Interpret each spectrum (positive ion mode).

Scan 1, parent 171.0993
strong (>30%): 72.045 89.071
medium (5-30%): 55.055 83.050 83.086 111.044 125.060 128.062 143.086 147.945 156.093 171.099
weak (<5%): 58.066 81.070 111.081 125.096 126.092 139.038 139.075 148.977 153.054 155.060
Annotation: Small ions: 125.060 C7H9O2+, 111.044 C6H7O2+. Retention 2.4 min.

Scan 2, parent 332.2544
strong (>30%): 74.097 [C4H12N+] 114.092 [C6H12NO+]
medium (5-30%): 57.071 [C4H9+] 128.071 [C6H10NO2+] 214.144 [C11H20NO3+] 242.138 259.165 [C12H23N2O4+ loss of C4H11N]
weak (<5%): 111.044 224.128
Annotation: Ion formula probably C16H34N3O4+. Confidence 0.61. Retention 2.4 min.

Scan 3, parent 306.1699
strong (>30%): 306.170 [C17H24NO4+ (precursor)]
medium (5-30%): 74.097 [C4H12N+] 96.081 [C6H10N+] 219.897 228.138 [C15H18NO+ loss of C2H6O3] 256.134 [C16H18NO2+ loss of CH6O2] 260.164 274.144 [C16H20NO3+ loss of CH4O] 288.125 288.160 [C17H22NO3+ loss of H2O]
weak (<5%): 50.899 69.034 [C4H5O+] 84.082 [C5H10N+] 86.061 [C4H8NO+] 115.039 [C5H7O3+] 119.086 [C9H11+] 124.076 [C7H10NO+] 124.113 [C8H14N+] 126.091 [C7H12NO+] 133.102 [C10H13+] 142.086 [C7H12NO2+] 143.086 [C11H11+] 159.081 [C11H11O+] 173.060 [C11H9O2+] 176.069 177.091 [C11H13O2+] 190.086 [C11H12NO2+] 214.088 228.101 232.096 260.094 260.129 [C15H18NO3+ loss of C2H6O] 261.122 288.089 288.194 289.121
Annotation: Ion C17H24NO4+, likely [M+H]+ of C17H23NO4; structure open. Confidence 0.83. Retention 2.4 min.

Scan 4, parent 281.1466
strong (>30%): 281.148 [C12H22N2NaO4+ (precursor)]
medium (5-30%): 147.092 [C9H11N2+] 165.103 [C9H13N2O+] 175.075 [C11H11O2+] 189.090 [C10H14NaO2+ loss of C2H8N2O2] 196.094 [C8H15NNaO3+ loss of C4H7NO] 263.100 263.138
weak (<5%): 93.070 [C7H9+] 105.070 [C8H9+] 107.086 [C8H11+] 109.065 [C7H9O+] 119.086 [C9H11+] 121.101 [C9H13+] 131.086 [C10H11+] 133.065 [C9H9O+] 143.085 [C11H11+] 145.101 [C11H13+] 147.080 149.059 149.096 [C10H13O+] 161.059 [C10H9O2+] 161.096 [C11H13O+] 163.075 [C10H11O2+] 173.096 178.086 179.070 189.055 192.102 [C11H14NO2+ loss of CH8NNaO2] 217.086 219.113 235.094 [C11H16NaO4+ loss of CH6N2] 236.129 249.123 264.122 [C12H19NNaO4+ loss of NH3] 266.999
Annotation: Ion formula probably C12H22N2NaO4+. This ion alone may not settle the call. Confidence 0.70. Retention 2.4 min.

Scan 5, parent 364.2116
strong (>30%): 332.186 [C19H26NO4+ loss of CH4O] 364.215 [C20H30NO5+ (precursor)]
medium (5-30%): 74.097 [C4H12N+] 124.112 [C8H14N+] 346.133
weak (<5%): 56.078 69.034 82.066 [C5H8N+] 83.050 [C5H7O+] 107.086 [C8H11+] 110.061 [C6H8NO+] 124.076 [C7H10NO+] 136.076 [C8H10NO+] 149.059 [C9H9O2+] 171.081 [C12H11O+] 185.096 [C13H13O+] 188.109 216.104 258.114 272.093 300.089 300.126 303.131 303.342 314.172 318.099 318.139 346.091 346.206
Annotation: Ion formula probably C20H30NO5+. Confidence 0.75. Retention 2.4 min.

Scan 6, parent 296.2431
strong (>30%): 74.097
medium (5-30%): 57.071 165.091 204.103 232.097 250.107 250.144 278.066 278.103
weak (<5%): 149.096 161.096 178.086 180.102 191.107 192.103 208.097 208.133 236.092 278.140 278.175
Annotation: Small ions: 74.097 C4H12N+, 57.071 C4H9+. Retention 2.4 min.

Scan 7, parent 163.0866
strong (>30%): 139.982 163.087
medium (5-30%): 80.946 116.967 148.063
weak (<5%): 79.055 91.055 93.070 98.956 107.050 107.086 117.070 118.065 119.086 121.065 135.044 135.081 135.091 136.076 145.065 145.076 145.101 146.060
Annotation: Ion formula probably C9H11N2O+. Retention 2.4 min.

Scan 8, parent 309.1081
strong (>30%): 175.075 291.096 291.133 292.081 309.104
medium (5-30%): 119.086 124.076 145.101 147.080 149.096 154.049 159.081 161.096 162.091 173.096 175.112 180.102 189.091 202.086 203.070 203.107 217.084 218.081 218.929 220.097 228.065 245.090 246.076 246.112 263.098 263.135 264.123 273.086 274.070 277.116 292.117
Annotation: Ion formula probably C14H17N2O6+. A better scan would help confirm this. Retention 2.4 min.

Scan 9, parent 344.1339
strong (>30%): 74.097 [C4H12N+]
medium (5-30%): 57.070 [C4H9+] 89.060 [C4H9O2+] 93.070 [C7H9+] 111.044 [C6H7O2+] 122.060 [C7H8NO+] 125.060 [C7H9O2+] 137.096 [C9H13O+] 145.101 [C11H13+] 158.003 168.066 [C8H10NO3+] 190.086 191.093 [C8H15O5+] 207.099 217.087 [C13H13O3+] 218.091 218.117 [C13H16NO2+] 245.081 [C14H13O4+ loss of CH9NO4] 262.106 263.090 264.090 264.123 [C14H18NO4+ loss of CH4O4] 266.102 [C13H16NO5+ loss of C2H6O3] 280.119 [C14H18NO5+ loss of CH2O2 + H2O] 281.098 303.316 308.115 [C15H18NO6+ loss of 2 H2O] 309.096
weak (<5%): 52.070 69.034 [C4H5O+] 71.977 79.054 [C6H7+]
Annotation: Ion formula probably C15H22NO8+. Confidence 0.73. Retention 2.4 min.

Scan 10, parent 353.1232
strong (>30%): 74.097 307.126 335.122 353.126 [C17H21O8+ (precursor)]
medium (5-30%): 69.034 [C4H5O+] 95.050 [C6H7O+] 119.086 [C9H11+] 131.085 [C10H11+] 145.101 [C11H13+] 147.081 [C10H11O+] 151.075 [C9H11O2+] 157.102 [C12H13+] 159.080 [C11H11O+] 159.117 [C12H15+] 164.131 173.096 [C12H13O+] 175.075 [C11H11O2+] 185.096 [C13H13O+] 187.075 189.091 [C12H13O2+] 191.070 [C11H11O3+] 201.091 [C13H13O2+] 205.086 [C12H13O3+] 215.071 [C13H11O3+] 215.107 [C14H15O2+] 217.086 [C13H13O3+] 219.102 [C13H15O3+] 219.153 229.086 [C14H13O3+] 233.082 [C13H13O4+] 243.102 [C15H15O3+] 247.096 [C14H15O4+] 289.071 [C15H13O6+ loss of C2H8O2] 289.111 290.102 317.107
Annotation: Ion C17H21O8+, likely [M+H]+ of C17H20O8; structure open. Confidence 0.84. Retention 2.4 min.

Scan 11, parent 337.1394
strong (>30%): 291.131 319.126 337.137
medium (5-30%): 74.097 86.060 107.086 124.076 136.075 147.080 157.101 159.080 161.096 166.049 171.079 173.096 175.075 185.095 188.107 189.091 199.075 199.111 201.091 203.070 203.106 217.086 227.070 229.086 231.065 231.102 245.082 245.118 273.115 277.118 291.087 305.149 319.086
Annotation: Small ions: 161.096 C11H13O+, 147.080 C10H11O+, 124.076 C7H10NO+, 107.086 C8H11+, 86.060 C4H8NO+, 74.097 C4H12N+. Retention 2.4 min.

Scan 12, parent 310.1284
strong (>30%): 74.097 [C4H12N+] 264.124 [C14H18NO4+ loss of CH2O2] 292.084 292.118 [C15H18NO5+ loss of H2O] 310.127 [C15H20NO6+ (precursor)]
medium (5-30%): 69.034 [C4H5O+] 119.086 [C9H11+] 124.075 [C7H10NO+] 136.076 [C8H10NO+] 152.070 [C8H10NO2+] 157.101 [C12H13+] 175.075 176.070 176.107 [C11H14NO+] 192.102 [C11H14NO2+] 200.070 [C12H10NO2+] 202.087 [C12H12NO2+] 202.121 203.107 [C13H15O2+] 204.102 [C12H14NO2+] 206.082 [C11H12NO3+] 218.080 218.119 [C13H16NO2+ loss of C2H4O4] 220.096 230.081 [C13H12NO3+ loss of C2H8O3] 232.097 [C13H14NO3+ loss of C2H6O3] 246.075 246.112 248.091 250.074 250.107 264.086 274.073 274.107 274.142 278.103 [C14H16NO5+ loss of CH4O]
Annotation: Ion C15H20NO6+, likely [M+H]+ of C15H19NO6; structure open. Confidence 0.83. Retention 2.5 min.

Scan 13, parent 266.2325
strong (>30%): 74.097
medium (5-30%): 57.070 [C4H9+] 107.086 [C8H11+] 192.102 206.081 220.096 234.112 248.090 248.128
weak (<5%): 60.045 105.070 133.101 [C10H13+] 147.080 148.075 150.092 151.074 160.075 162.092 174.091 176.107 178.086 202.087 206.118 230.117 238.106
Annotation: Ion formula probably C13H32NO4+. This spectrum alone may not be enough to confirm it. Confidence 0.71. Retention 2.5 min.

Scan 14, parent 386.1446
strong (>30%): 74.097
medium (5-30%): 57.071 [C4H9+] 218.745 305.103 [C16H17O6+ loss of CH7NO3] 351.106
weak (<5%): 213.092 259.096 287.092 333.097 [C17H17O7+ loss of 2 H2O + NH3] 369.123 386.139
Annotation: Ion formula probably C17H24NO9+. A better scan would help confirm this. Confidence 0.77. Retention 2.5 min.

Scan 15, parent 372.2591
strong (>30%): 74.097
medium (5-30%): 57.071 [C4H9+] 89.060 [C4H9O2+] 133.085 [C6H13O3+]
weak (<5%): 161.097 164.144 [C11H18N+] 177.112 189.091 201.090 217.086 227.108 273.111 291.088 291.122 303.327 308.113 319.080 337.088 354.116
Annotation: The ion is C16H38NO8+. A better scan would help confirm this. Confidence 0.95. Retention 2.5 min.

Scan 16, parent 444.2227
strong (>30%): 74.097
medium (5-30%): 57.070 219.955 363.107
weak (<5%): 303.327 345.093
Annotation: Candidate ion formulas, none certain: C21H34NO9+ (43% of fragment height). Small ions: 74.097 C4H12N+, 57.070 C4H9+. Retention 2.5 min.

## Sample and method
Source given for the study: environmental samples
Mass spectrometer: Q Exactive
Run details: setting: CTD cast seawater; material: seawater dissolved organic matter (PPL extract); method: LC-MS/MS positive mode, Q Exactive
Dataset: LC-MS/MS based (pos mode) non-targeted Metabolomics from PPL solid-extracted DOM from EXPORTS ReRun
